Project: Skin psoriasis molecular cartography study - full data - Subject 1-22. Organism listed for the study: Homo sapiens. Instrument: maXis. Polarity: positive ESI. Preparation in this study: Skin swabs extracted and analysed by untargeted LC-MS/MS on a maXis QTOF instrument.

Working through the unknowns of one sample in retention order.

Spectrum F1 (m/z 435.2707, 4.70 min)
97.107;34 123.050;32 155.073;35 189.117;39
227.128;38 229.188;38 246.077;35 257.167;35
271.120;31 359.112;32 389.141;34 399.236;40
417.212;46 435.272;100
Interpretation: Ion formula probably C23H40NaO6+. Another ion of the same compound would help confirm this. Some main peaks are unassigned, so the spectrum may be mixed.

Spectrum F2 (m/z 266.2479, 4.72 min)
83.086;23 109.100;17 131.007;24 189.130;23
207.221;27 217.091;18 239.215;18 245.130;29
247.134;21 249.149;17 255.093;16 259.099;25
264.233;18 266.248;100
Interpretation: Ion formula probably C17H32NO+. A better scan would help confirm this. Some main peaks are unassigned, so the spectrum may be mixed.

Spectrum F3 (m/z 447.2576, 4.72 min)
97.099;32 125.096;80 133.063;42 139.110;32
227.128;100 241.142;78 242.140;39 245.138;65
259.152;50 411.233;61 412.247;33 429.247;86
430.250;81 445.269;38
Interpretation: Ion formula probably C22H39O9+. A better scan would help confirm this.

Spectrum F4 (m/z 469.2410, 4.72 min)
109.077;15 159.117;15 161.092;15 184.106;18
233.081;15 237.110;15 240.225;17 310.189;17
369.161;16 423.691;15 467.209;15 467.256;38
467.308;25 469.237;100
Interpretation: Ion formula probably C22H38NaO9+. Another ion of the same compound would help confirm this.

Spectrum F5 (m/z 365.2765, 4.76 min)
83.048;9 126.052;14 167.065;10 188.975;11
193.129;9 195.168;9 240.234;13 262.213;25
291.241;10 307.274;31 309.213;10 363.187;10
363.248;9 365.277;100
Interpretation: [M+Na]+ of C19H38N2O3; a weak lead is Lauramidopropyl betaine, CCCCCCCCCCCC(=O)NCCC[N+](C)(C)CC(=O)[O-] or something close to it.

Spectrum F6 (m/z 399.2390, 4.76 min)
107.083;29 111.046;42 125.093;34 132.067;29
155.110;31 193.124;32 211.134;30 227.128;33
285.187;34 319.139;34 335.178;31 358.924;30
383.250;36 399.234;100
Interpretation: Ion formula probably C21H35O7+. A better scan would help confirm this. Some main peaks are unassigned, so the spectrum may be mixed.

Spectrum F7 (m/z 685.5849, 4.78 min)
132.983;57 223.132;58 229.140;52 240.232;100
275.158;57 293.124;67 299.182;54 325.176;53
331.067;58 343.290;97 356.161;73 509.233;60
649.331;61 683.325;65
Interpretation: Ion formula probably C38H77N4O6+. A better scan would help confirm this.

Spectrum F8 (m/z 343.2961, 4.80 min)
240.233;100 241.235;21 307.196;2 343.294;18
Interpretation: Ion formula probably C19H39N2O3+.
Fragment ions: m/z 240.233 C15H30NO+ (loss of C4H9NO2); m/z 343.294 C19H39N2O3+ precursor

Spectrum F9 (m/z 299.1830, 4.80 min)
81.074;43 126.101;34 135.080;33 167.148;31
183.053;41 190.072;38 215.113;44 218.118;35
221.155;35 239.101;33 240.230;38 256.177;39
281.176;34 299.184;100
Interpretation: Precursor loses HNCO to 256.177.

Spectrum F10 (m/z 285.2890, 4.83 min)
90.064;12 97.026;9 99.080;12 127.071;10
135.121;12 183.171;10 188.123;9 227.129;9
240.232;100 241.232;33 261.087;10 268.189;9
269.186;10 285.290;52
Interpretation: Ion formula probably C17H37N2O+.
Chance of each structure for C17H36N2O [M+H]+: N-[3-(Dimethylamino)propyl]dodecanamide, CCCCCCCCCCCC(=O)NCCCN(C)C, p=14%; N-[2-(dimethylamino)ethyl]tridecanamide, CCCCCCCCCCCCC(=O)NCCN(C)C, p=4%; something else, p=82%
Fragment ions: m/z 99.080 C6H11O+ (loss of C11H26N2); m/z 240.232 C15H30NO+ (loss of C2H7N); m/z 285.290 C17H37N2O+ precursor

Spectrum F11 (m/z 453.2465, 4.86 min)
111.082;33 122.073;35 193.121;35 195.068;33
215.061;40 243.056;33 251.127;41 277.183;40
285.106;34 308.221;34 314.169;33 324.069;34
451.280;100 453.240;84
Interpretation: Unassigned.

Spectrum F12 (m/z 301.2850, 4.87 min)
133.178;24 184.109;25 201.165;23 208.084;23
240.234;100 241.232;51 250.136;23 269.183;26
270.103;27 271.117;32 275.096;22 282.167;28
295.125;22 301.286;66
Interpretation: Ion formula probably C17H37N2O2+. Some main peaks are unassigned, so the spectrum may be mixed.

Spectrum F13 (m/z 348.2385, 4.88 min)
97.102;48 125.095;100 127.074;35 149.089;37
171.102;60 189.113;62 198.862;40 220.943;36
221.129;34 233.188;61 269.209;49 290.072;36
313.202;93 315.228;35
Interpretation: Ion formula probably C17H34NO6+. Some main peaks are unassigned, so the spectrum may be mixed.

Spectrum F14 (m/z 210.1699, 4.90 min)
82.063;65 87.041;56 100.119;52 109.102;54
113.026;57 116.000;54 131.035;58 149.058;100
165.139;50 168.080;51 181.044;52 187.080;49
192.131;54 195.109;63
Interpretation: Small ions: 165.139 C10H17N2+.

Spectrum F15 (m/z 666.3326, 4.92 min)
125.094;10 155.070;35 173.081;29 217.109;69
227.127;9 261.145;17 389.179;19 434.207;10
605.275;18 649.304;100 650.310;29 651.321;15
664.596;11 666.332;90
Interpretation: The ion is C30H52NO15+. A better scan would help confirm this.
Fragment ions: m/z 155.070 C8H11O3+; m/z 173.081 C8H13O4+; m/z 217.109 C13H15NO2+•; m/z 227.127 C12H19O4+; m/z 389.179 C18H29O9+; m/z 649.304 C30H49O15+ (loss of NH3); m/z 650.310 C30H50O15+•; m/z 666.332 C30H52NO15+ precursor
